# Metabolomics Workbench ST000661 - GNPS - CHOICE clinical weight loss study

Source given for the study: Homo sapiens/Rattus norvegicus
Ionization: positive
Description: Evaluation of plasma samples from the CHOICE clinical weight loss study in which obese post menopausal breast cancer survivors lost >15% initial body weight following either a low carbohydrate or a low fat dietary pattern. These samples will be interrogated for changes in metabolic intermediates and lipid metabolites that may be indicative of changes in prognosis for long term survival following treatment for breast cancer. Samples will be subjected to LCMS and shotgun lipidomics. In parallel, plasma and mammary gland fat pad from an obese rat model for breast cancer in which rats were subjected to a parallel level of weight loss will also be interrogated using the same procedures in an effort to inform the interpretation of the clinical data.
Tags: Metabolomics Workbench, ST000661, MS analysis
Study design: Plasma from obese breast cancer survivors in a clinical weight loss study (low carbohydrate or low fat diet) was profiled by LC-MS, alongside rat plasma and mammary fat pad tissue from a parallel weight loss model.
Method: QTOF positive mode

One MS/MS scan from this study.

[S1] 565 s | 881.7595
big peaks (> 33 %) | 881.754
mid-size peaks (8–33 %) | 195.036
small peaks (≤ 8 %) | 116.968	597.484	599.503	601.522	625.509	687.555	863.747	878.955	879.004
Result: Ion formula probably C57H101O6+.
